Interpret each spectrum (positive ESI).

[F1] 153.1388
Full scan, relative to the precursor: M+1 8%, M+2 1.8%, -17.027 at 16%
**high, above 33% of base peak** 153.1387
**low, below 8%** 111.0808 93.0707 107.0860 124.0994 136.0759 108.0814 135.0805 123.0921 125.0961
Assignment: Ion formula probably C9H17N2+. Elutes at 4.9 min. CE 30.
Assigned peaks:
m/z 153.1387 C9H17N2+ precursor
m/z 123.0921 C7H11N2+
m/z 108.0814 C7H10N+
m/z 107.0860 C8H11+
m/z 93.0707 C7H9+

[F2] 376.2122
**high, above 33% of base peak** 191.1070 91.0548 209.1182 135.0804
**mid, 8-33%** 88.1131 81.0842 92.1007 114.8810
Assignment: Ion formula probably C21H30NO5+. The spectrum may be mixed. Elutes at 4.9 min. CE 30.
Assigned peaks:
m/z 209.1182 C12H17O3+
m/z 191.1070 C12H15O2+
m/z 135.0804 C9H11O+
m/z 91.0548 C7H7+

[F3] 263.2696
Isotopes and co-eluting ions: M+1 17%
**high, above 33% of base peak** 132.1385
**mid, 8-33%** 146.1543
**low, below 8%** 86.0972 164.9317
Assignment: Ion C14H35N2O2+, likely [2M+H]+ of C7H17NO; structure open. Another ion of the same compound would help confirm this. Elutes at 4.9 min. CE 30.
Assigned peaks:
m/z 146.1543 C8H20NO+
m/z 132.1385 C7H18NO+
m/z 86.0972 C5H12N+

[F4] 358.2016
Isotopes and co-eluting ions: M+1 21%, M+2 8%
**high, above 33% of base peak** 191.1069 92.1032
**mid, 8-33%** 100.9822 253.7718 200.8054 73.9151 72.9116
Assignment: Ion formula probably C21H28NO4+. Some main peaks are unassigned, so the spectrum may be mixed. Elutes at 4.9 min. CE 30.

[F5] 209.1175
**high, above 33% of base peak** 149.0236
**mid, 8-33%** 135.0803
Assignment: The ion is C12H17O3+. A better scan would help confirm this. Some main peaks are unassigned, so the spectrum may be mixed. The spectrum may be mixed. Elutes at 4.9 min. CE 30.

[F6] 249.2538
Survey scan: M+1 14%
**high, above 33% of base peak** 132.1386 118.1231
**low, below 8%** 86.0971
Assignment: Low-mass fragments fit 132.1386 C7H18NO+, 118.1231 C6H16NO+. Elutes at 4.9 min. CE 30.

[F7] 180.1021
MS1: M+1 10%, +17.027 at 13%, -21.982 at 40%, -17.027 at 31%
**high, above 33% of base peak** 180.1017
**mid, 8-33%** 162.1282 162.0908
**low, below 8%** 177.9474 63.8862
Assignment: Ion formula probably C10H14NO2+. Elutes at 4.9 min. CE 30.

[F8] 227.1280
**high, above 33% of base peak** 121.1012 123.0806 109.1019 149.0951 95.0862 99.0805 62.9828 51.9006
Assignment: Ion formula probably C12H19O4+. The spectrum may be mixed. Elutes at 4.9 min. CE 30.
Assigned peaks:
m/z 123.0806 C8H11O+
m/z 121.1012 C9H13+
m/z 109.1019 C8H13+
m/z 99.0805 C6H11O+
m/z 95.0862 C7H11+

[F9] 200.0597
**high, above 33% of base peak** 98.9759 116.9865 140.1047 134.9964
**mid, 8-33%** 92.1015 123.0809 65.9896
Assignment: Likely calcium adduct ion: CaC7H14NO3+. The spectrum may be mixed. Elutes at 5.0 min. CE 30.

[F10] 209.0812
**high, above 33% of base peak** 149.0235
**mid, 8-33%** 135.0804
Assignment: Ion formula probably C11H13O4+. The spectrum may be mixed. Elutes at 5.0 min. CE 30.
Assigned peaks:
m/z 149.0235 C8H5O3+
m/z 135.0804 C9H11O+

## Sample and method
Organism: Homo sapiens
Instrument: Thermo Q Exactive Orbitrap
Sample: material: melanoma cells; extract: methanol; method: positive ion mode, C18 reversed phase; strain: A375; chromatography: Reversed phase; Phenomenex Kinetex C18 (30 x 2.1mm,1.7 um)
Dataset: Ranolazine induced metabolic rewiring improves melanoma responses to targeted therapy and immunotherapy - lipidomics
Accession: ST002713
